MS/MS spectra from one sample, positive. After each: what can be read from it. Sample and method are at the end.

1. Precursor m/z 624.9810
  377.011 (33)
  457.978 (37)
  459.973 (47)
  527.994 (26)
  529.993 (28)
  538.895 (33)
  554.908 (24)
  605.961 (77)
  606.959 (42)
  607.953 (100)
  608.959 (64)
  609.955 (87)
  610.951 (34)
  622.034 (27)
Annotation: Likely inorganic or metal-containing ion. It comes off at 4.3 min.

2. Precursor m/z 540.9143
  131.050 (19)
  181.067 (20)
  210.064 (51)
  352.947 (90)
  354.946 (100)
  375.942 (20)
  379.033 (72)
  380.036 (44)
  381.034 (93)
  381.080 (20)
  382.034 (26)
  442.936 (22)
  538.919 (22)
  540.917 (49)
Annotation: No confident match or formula. It comes off at 4.7 min.

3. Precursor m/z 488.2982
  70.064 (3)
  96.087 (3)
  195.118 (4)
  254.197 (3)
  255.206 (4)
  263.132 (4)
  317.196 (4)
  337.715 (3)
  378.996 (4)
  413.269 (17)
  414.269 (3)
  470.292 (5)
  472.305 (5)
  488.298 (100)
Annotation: Assigned ions: 413.269 C26H37O4+, 317.196 C16H29O6+, 195.118 C15H15+. [M+Na]+ of C26H43NO6; a weak lead is glycocholic acid, CC(CCC(=O)NCC(=O)O)C1CCC2C3C(O)CC4CC(O)CCC4(C)C3CC(O)C12C or something close to it. It comes off at 5.0 min.

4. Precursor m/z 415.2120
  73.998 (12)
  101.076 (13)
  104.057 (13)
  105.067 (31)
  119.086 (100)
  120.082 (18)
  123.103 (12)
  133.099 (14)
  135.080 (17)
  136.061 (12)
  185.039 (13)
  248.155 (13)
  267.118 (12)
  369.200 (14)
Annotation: Fragments with one fitting formula: 120.082 C8H10N+, 119.086 C9H11+. It comes off at 5.5 min.

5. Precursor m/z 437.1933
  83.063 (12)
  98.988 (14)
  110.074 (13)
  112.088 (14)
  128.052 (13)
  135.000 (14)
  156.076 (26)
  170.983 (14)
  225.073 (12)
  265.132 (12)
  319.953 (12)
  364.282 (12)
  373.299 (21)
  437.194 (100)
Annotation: Best ion formula, uncertain: C24H30NaO6+. A better scan would help confirm this. It comes off at 5.5 min.

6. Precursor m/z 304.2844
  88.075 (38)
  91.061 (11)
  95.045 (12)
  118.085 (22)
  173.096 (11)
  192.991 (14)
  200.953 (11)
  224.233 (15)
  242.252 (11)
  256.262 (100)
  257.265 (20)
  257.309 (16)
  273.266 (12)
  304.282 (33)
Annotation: Best ion formula, uncertain: C17H38NO3+. It comes off at 5.6 min.

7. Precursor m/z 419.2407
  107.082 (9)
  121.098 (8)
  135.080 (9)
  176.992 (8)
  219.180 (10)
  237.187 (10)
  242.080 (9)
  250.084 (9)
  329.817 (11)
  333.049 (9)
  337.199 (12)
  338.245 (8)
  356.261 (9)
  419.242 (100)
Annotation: Best ion formula, uncertain: C22H36NaO6+. Another ion of the same compound would help confirm this. It comes off at 5.9 min.

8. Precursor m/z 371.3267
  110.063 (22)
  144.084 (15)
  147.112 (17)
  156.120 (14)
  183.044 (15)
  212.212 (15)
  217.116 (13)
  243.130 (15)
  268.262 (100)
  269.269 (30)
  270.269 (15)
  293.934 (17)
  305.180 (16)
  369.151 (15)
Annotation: The ion is C21H43N2O3+. A better scan would help confirm this. Some main peaks are unassigned, so the spectrum may be mixed. It comes off at 6.1 min.

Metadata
Organism listed for the study: Homo sapiens
Instrument: maXis
Material: fermented food
Food sample: FF5
Project: CF Sputum vs. Food
